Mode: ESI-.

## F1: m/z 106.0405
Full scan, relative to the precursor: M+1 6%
106.0404 100 <C5H4N3- (precursor)>
65.0144 73 <C3HN2- (loss of C2H3N)>
65.9985 34
75.9038 16
Call: C5H4N3-; most likely C5H5N3 as [M-H]-. No structure assigned. Estimated probability 0.80. RT 22.9 min. Collision energy 30.

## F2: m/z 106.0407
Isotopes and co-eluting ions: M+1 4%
106.0410 100 <C5H4N3- (precursor)>
65.0145 76 <C3HN2- (loss of C2H3N)>
65.9985 39
60.0160 16
Call: Ion formula probably C5H4N3-. Estimated probability 0.64. RT 22.2 min. Collision energy 30.

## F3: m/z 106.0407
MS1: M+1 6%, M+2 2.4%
65.0143 100 <C3HN2- (loss of C2H3N)>
106.0404 90 <C5H4N3- (precursor)>
65.9983 51
59.9230 19
Call: C5H4N3-; most likely C5H5N3 as [M-H]-. No structure assigned. Estimated probability 0.83. RT 23.7 min. Collision energy 30.

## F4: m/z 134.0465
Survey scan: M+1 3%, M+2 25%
134.0463 100 <C5H4N5- (precursor)>
107.0358 26 <C4H3N4- (loss of HCN)>
92.0256 9 <C4H2N3- (loss of CH2N2)>
86.9409 6
65.9989 5
Call: C5H4N5-; most likely C5H5N5 as [M-H]-. No structure assigned. This scan alone may not settle the call. Estimated probability 0.92. RT 21.5 min. Collision energy 30.
Structure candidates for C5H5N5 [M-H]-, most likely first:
- Adenine, Nc1nc[nH]c2ncnc1-2 29%
- 1H-Pyrazolo[3,4-d]pyrimidin-4-amine, Nc1ncnc2[nH]ncc12 4%
- other 67%

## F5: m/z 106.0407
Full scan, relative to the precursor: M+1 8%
106.0406 100 <C5H4N3- (precursor)>
65.0145 83 <C3HN2- (loss of C2H3N)>
65.9985 36
80.1122 18
65.0636 17
Call: C5H4N3-; most likely C5H5N3 as [M-H]-. No structure assigned. This scan alone may not settle the call. Estimated probability 0.89. RT 22.8 min. Collision energy 30.

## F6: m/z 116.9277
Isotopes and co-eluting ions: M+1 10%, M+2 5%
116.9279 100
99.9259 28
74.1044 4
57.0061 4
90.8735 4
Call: Likely inorganic or metal-containing ion. Estimated probability 0.65. RT 21.4 min. Collision energy 30.

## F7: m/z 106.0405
65.0144 100 <C3HN2- (loss of C2H3N)>
106.0406 68 <C5H4N3- (precursor)>
65.9985 50
100.8888 18
57.9128 17
Call: Ion formula probably C5H4N3-. Estimated probability 0.52. RT 22.6 min. Collision energy 30.

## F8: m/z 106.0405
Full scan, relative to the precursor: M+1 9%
65.0144 100 <C3HN2- (loss of C2H3N)>
106.0408 95 <C5H4N3- (precursor)>
65.9986 47
52.9848 23
Call: C5H4N3-; most likely C5H5N3 as [M-H]-. No structure assigned. Estimated probability 0.73. RT 23.8 min. Collision energy 30.

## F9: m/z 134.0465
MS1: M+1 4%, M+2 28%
134.0466 100 <C5H4N5- (precursor)>
107.0356 31 <C4H3N4- (loss of HCN)>
61.9163 6
68.0890 6
93.9824 5
Call: C5H4N5-; most likely C5H5N5 as [M-H]-. No structure assigned. Estimated probability 0.76. RT 20.4 min. Collision energy 30.
Structure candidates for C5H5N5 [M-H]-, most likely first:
- Adenine, Nc1nc[nH]c2ncnc1-2 48%
- other 52%

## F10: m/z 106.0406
65.0145 100 <C3HN2- (loss of C2H3N)>
106.0405 94 <C5H4N3- (precursor)>
65.9985 44
65.0180 20
Call: C5H4N3-; most likely C5H5N3 as [M-H]-. No structure assigned. Estimated probability 0.83. RT 21.3 min. Collision energy 30.

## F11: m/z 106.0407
106.0406 100 <C5H4N3- (precursor)>
65.0144 77 <C3HN2- (loss of C2H3N)>
65.9986 28
56.0360 15
50.9776 11
Call: C5H4N3-; most likely C5H5N3 as [M-H]-. No structure assigned. Estimated probability 0.83. RT 23.4 min. Collision energy 30.

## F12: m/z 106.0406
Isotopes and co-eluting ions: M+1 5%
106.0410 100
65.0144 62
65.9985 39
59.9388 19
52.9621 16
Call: Composition C5H4N3-; not identified further. This scan alone may not settle the call. RT 23.2 min. Collision energy 30.

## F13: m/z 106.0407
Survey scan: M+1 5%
106.0404 100 <C5H4N3- (precursor)>
65.0142 67 <C3HN2- (loss of C2H3N)>
65.9985 30
64.0193 18 <C4H2N- (loss of CH2N2)>
Call: C5H4N3-; most likely C5H5N3 as [M-H]-. No structure assigned. This scan alone may not settle the call. Estimated probability 0.89. RT 20.5 min. Collision energy 30.

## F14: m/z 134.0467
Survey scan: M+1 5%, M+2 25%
134.0465 100 <C5H4N5- (precursor)>
107.0359 27 <C4H3N4- (loss of HCN)>
92.0257 7 <C4H2N3- (loss of CH2N2)>
112.8578 5
Call: Tentatively Adenine, Nc1nc[nH]c2ncnc1-2 or a related isomer (C5H5N5, [M-H]-). Estimated probability 0.52. RT 20.6 min. Collision energy 30.
Structure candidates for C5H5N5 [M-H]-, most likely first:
- Adenine, Nc1nc[nH]c2ncnc1-2 48%
- 1H-Pyrazolo[3,4-d]pyrimidin-4-amine, Nc1ncnc2[nH]ncc12 12%
- 1,6-dihydroimidazo[4,5-e][1,2,4]triazepine, C1=NNC=Nc2nc[nH]c21 3%
- other 37%

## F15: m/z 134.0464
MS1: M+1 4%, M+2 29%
134.0464 100 <C5H4N5- (precursor)>
107.0357 29 <C4H3N4- (loss of HCN)>
130.8457 6
51.9521 5
Call: Tentatively Adenine, Nc1nc[nH]c2ncnc1-2 or a related isomer (C5H5N5, [M-H]-). Estimated probability 0.52. RT 21.2 min. Collision energy 30.
Structure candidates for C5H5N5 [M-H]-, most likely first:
- Adenine, Nc1nc[nH]c2ncnc1-2 48%
- other 52%

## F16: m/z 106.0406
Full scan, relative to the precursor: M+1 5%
106.0404 100 <C5H4N3- (precursor)>
65.0145 53 <C3HN2- (loss of C2H3N)>
81.0181 14
63.9147 13
65.9984 13
65.0549 12
Call: Ion formula probably C5H4N3-. Estimated probability 0.52. RT 24.4 min. Collision energy 30.

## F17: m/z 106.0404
106.0404 100 <C5H4N3- (precursor)>
65.0143 97 <C3HN2- (loss of C2H3N)>
65.9985 41
81.8817 17
Call: C5H4N3-; most likely C5H5N3 as [M-H]-. No structure assigned. Estimated probability 0.71. RT 23.0 min. Collision energy 30.

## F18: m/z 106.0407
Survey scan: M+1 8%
106.0403 100 <C5H4N3- (precursor)>
65.0143 82 <C3HN2- (loss of C2H3N)>
65.9985 48
51.0772 16
63.0889 14
Call: Ion formula probably C5H4N3-. Estimated probability 0.62. RT 21.8 min. Collision energy 30.

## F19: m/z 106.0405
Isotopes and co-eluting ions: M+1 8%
65.0143 100 <C3HN2- (loss of C2H3N)>
106.0406 87 <C5H4N3- (precursor)>
65.9981 33
94.8909 15
Call: C5H4N3-; most likely C5H5N3 as [M-H]-. No structure assigned. Estimated probability 0.83. RT 20.6 min. Collision energy 30.

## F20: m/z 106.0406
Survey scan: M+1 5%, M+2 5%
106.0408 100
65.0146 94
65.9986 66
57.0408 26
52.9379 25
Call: Composition C5H4N3-; not identified further. This scan alone may not settle the call. RT 21.5 min. Collision energy 30.

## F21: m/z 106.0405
106.0405 100 <C5H4N3- (precursor)>
65.0145 56 <C3HN2- (loss of C2H3N)>
65.9987 12
84.0994 11
67.0388 11
Call: C5H4N3-; most likely C5H5N3 as [M-H]-. No structure assigned. Estimated probability 0.83. RT 23.5 min. Collision energy 30.

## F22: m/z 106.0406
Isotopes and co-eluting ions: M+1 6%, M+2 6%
106.0404 100 <C5H4N3- (precursor)>
65.0145 80 <C3HN2- (loss of C2H3N)>
65.9983 31
61.9630 18
Call: C5H4N3-; most likely C5H5N3 as [M-H]-. No structure assigned. Estimated probability 0.82. RT 24.5 min. Collision energy 30.

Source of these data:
Acquired on: Thermo Q Exactive HF hybrid Orbitrap
Run type: pooled QC
Sample metadata: chromatography: HILIC; XBridge BEH Amide (100 x 2.1mm,2.5um); material: HEK cells
Project: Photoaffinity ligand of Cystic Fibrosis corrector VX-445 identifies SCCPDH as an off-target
